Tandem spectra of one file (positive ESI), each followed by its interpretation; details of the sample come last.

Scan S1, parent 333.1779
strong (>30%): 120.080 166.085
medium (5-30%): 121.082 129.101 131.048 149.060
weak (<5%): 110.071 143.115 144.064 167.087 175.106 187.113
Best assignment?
By mass alone: 129.101 C6H13N2O+, 120.080 C8H10N+. Often a marker: 120.080 (phenylalanine immonium); isomers are possible. No confident formula. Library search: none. It comes off at 0.5 min.

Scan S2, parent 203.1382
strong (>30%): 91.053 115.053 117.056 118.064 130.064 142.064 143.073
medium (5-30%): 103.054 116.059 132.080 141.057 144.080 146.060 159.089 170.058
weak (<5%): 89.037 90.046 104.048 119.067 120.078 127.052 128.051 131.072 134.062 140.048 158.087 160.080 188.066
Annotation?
Tentatively Ala-Leu, CC(C)CC(NC(=O)C(C)N)C(=O)O or a related isomer (C9H18N2O3, [M+H]+). It comes off at 0.6 min.

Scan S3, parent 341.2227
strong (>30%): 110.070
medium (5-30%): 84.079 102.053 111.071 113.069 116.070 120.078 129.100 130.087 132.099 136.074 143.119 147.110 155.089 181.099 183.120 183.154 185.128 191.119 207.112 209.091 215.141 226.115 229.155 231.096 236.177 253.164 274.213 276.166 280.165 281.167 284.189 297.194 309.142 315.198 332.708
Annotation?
By mass alone: 116.070 C5H10NO2+, 110.070 C5H8N3+, 84.079 C5H10N+. Often a marker: 110.070 (histidine immonium); isomers are possible. No confident formula. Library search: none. It comes off at 0.6 min.

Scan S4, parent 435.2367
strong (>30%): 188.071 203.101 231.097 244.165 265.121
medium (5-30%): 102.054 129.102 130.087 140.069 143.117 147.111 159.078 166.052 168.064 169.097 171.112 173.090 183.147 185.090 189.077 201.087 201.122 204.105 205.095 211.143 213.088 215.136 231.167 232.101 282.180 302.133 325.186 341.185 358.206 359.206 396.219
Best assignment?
By mass alone: 173.090 C7H13N2O3+, 147.111 C6H15N2O2+, 143.117 C7H15N2O+, 129.102 C6H13N2O+, 102.054 C4H8NO2+. No confident formula. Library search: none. It comes off at 0.6 min.

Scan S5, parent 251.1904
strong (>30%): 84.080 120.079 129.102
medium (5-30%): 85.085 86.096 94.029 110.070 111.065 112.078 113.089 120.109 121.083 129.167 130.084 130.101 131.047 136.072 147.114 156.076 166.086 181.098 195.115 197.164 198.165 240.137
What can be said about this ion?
By mass alone: 86.096 C5H12N+. Often a marker: 86.096 (leucine or isoleucine immonium); isomers are possible. No confident formula. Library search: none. It comes off at 0.6 min.

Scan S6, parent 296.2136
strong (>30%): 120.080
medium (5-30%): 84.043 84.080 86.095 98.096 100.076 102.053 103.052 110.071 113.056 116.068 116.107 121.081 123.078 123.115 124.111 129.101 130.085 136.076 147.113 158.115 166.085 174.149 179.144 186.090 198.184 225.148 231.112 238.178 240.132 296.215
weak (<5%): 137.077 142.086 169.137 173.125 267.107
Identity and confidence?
By mass alone: 124.111 C8H14N+, 120.080 C8H10N+, 98.096 C6H12N+, 86.095 C5H12N+, 84.080 C5H10N+. Often a marker: 120.080 (phenylalanine immonium); isomers are possible. No confident formula. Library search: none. It comes off at 0.7 min.

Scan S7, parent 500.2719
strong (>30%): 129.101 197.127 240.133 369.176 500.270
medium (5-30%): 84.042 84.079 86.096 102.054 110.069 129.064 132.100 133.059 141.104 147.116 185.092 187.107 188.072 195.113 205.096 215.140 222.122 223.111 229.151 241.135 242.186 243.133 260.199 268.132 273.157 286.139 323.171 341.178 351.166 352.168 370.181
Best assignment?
By mass alone: 147.116 C11H15+, 102.054 C4H8NO2+, 86.096 C5H12N+. No confident formula. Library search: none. It comes off at 0.7 min.

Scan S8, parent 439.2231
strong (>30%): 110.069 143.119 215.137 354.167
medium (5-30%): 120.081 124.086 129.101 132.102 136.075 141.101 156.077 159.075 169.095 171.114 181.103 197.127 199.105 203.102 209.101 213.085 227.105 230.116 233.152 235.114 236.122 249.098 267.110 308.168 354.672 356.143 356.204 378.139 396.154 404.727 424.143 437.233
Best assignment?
By mass alone: 159.075 C6H11N2O3+, 136.075 C8H10NO+, 132.102 C6H14NO2+, 124.086 C6H10N3+, 120.081 C8H10N+. No confident formula. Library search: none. It comes off at 0.7 min.

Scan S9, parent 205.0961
strong (>30%): 115.054 [C9H7+ (C2H6N2O2 lost)] 117.058 118.064 [C8H8N+ (C3H5NO2 lost)] 142.063 143.071
medium (5-30%): 89.040 90.040 91.053 [C7H7+] 116.059 117.106 119.067 130.067 132.080 [C9H10N+ (C2H3NO2 lost)] 132.898 134.054 135.068 141.058 144.074 146.060 [C9H8NO+ (C2H5NO lost)] 159.089 170.057
weak (<5%): 158.061 167.915 170.929
Identity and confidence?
Ion C11H13N2O2+, likely [M+H]+ of C11H12N2O2; structure open. A better scan would help confirm this. It comes off at 1.2 min.
Ranked candidates for C11H12N2O2 [M+H]+: Tryptophan, NC(Cc1c[nH]c2ccccc12)C(=O)O, p=13% | not listed, p=87%

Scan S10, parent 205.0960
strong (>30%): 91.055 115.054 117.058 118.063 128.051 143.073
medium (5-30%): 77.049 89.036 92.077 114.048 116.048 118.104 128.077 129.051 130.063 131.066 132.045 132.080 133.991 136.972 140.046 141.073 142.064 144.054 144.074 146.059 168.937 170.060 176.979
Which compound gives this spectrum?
Best ion formula, uncertain: C11H13N2O2+. A better scan would help confirm this. It comes off at 1.7 min.

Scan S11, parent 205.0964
strong (>30%): 115.054 [C9H7+ (C2H6N2O2 lost)] 117.056 [C8H7N+•] 118.065 [C8H8N+ (C3H5NO2 lost)] 132.080 [C9H10N+ (C2H3NO2 lost)] 142.066 143.073
medium (5-30%): 91.054 [C7H7+] 97.989 116.057 119.069 130.063 144.077 145.074 146.059 [C9H8NO+ (C2H5NO lost)] 147.060 155.062 159.085 170.056
weak (<5%): 75.030 80.941 102.045 103.052 105.065 110.071 120.953 121.027 [C7H5O2+ (C4H8N2 lost)] 127.049 130.089 131.069 133.079 141.057 158.083 171.056 178.084
Identity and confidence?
The ion is C11H13N2O2+. Likely class: Indoles and derivatives. A better scan would help confirm this. It comes off at 2.5 min.

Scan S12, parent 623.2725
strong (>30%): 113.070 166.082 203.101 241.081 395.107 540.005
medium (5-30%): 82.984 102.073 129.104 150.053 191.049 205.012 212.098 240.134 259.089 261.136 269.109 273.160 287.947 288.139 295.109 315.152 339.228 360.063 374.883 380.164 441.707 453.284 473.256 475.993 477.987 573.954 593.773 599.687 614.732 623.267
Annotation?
By mass alone: 113.070 C5H9N2O+. No confident formula. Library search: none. It comes off at 2.7 min.

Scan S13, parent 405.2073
strong (>30%): 110.070 129.102 [C6H13N2O+]
medium (5-30%): 84.080 [C5H10N+] 86.103 101.104 106.049 [C3H8NO3+] 114.058 118.090 120.082 121.102 127.084 129.066 130.066 132.078 136.074 [C8H10NO+] 139.051 143.045 [C5H7N2O3+] 143.131 169.061 173.091 [C7H13N2O3+] 195.075 [C9H11N2O3+] 199.070 [C8H11N2O4+] 205.115 221.083 222.124 227.120 234.167 240.138 249.171 258.148 263.100 [C13H15N2O4+] 269.110 294.148 310.201 345.130 384.203
Annotation?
Best ion formula, uncertain: C15H29N6O7+. The call may need more than this one scan. It comes off at 2.8 min.

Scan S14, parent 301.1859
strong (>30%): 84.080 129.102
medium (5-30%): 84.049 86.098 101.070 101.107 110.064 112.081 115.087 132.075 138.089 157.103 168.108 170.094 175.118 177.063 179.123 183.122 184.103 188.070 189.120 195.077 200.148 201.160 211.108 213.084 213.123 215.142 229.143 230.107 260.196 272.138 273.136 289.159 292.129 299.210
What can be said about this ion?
By mass alone: 129.102 C6H13N2O+, 101.107 C5H13N2+, 101.070 C4H9N2O+, 84.080 C5H10N+. Often a marker: 84.080 (lysine or pipecolate immonium); isomers are possible. No confident formula. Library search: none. It comes off at 2.8 min.

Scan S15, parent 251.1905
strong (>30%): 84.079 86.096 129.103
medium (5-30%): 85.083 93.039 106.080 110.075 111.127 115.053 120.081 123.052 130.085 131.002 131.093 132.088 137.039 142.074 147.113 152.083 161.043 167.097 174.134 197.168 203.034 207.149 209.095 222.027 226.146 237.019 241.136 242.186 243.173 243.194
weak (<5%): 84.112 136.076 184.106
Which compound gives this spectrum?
By mass alone: 86.096 C5H12N+. Often a marker: 86.096 (leucine or isoleucine immonium); isomers are possible. No confident formula. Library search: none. It comes off at 2.8 min.

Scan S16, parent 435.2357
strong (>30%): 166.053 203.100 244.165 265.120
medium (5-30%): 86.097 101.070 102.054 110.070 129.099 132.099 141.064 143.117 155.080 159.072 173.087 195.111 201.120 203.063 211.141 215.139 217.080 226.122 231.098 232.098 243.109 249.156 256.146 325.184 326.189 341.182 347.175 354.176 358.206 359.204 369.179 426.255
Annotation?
By mass alone: 110.070 C5H8N3+, 102.054 C4H8NO2+, 101.070 C4H9N2O+, 86.097 C5H12N+. Often a marker: 110.070 (histidine immonium); isomers are possible. No confident formula. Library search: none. It comes off at 2.8 min.

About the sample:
Species: Homo sapiens
Instrument: maXis
Study design: Longitudinal sputum samples from six adults with cystic fibrosis were collected over about a year through stable periods, exacerbations and antibiotic treatment. The study examines how the microbiome and metabolome change over time and across disease states.
Method: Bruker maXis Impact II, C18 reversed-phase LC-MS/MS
Material: sputum
Clinical group: cystic fibrosis
Extract: ethyl acetate and methanol
Dataset: Longitudinal CF Sputum Samples
Repository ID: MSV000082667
